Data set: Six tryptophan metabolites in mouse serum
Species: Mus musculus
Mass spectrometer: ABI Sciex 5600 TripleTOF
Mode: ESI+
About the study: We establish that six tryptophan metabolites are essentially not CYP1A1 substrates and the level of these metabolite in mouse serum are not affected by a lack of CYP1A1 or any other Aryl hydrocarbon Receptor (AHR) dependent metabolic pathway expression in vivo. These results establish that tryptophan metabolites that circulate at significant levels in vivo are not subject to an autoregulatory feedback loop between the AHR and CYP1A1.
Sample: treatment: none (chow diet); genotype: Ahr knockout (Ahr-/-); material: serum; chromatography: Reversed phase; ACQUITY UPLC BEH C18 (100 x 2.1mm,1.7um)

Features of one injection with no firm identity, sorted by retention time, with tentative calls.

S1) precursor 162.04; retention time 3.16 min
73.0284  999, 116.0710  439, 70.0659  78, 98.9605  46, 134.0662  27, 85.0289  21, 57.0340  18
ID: Fragments with one fitting formula: 73.0284 C3H5O2+. No formula scored well. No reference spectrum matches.

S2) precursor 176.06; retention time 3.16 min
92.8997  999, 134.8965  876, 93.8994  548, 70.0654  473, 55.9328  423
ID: Reads as inorganic or metal-containing ion. A better scan would help confirm this.

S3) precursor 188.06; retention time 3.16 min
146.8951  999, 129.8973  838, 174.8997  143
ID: Reads as inorganic or metal-containing ion.

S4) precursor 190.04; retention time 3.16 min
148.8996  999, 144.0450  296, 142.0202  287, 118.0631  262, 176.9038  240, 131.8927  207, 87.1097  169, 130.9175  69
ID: Reads as inorganic or metal-containing ion.

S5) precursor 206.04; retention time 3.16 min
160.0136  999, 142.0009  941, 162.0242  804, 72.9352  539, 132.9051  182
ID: Reads as inorganic or metal-containing ion. A better scan would help confirm this.

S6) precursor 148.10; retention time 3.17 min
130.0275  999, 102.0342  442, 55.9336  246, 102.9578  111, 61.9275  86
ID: Reads as inorganic or metal-containing ion. A better scan would help confirm this.

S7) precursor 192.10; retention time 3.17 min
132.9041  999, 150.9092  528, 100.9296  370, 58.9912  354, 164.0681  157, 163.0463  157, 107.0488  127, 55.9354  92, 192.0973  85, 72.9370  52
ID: Reads as inorganic or metal-containing ion. A better scan would help confirm this.

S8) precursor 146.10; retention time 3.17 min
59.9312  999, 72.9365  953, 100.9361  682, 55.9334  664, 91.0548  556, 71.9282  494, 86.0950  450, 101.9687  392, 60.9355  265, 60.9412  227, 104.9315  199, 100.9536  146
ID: Reads as inorganic or metal-containing ion. A better scan would help confirm this.

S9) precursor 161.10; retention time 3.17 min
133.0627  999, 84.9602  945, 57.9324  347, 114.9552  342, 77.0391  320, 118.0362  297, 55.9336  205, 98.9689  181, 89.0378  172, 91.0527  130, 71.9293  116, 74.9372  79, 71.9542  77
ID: Reads as inorganic or metal-containing ion. A better scan would help confirm this.

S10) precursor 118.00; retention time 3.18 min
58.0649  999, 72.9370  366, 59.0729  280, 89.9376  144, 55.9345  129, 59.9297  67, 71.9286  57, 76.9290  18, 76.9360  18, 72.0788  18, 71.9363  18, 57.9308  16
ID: Reads as inorganic or metal-containing ion.

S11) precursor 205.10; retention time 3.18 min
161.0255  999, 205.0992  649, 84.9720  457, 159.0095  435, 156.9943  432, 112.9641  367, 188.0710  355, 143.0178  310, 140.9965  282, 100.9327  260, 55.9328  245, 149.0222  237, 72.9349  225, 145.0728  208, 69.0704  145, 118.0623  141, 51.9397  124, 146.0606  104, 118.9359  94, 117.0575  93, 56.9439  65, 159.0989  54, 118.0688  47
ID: Reads as inorganic or metal-containing ion. A better scan would help confirm this.

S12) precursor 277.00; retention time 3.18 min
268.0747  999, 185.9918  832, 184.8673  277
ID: Reads as inorganic or metal-containing ion. A better scan would help confirm this.

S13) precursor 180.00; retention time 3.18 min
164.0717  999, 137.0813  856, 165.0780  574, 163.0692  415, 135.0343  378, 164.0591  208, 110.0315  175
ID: Reads as inorganic or metal-containing ion. A better scan would help confirm this.

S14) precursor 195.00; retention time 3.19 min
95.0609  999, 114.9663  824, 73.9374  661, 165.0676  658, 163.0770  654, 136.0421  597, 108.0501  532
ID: Reads as inorganic or metal-containing ion. A better scan would help confirm this.

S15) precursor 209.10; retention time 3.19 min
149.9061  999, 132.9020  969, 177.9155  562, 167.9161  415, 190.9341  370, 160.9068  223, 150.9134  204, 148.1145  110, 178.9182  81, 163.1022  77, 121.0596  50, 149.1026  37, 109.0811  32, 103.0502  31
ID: Reads as inorganic or metal-containing ion.

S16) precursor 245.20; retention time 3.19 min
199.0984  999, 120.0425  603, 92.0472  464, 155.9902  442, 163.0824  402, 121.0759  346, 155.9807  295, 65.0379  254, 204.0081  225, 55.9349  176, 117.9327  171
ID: Reads as inorganic or metal-containing ion. A better scan would help confirm this.
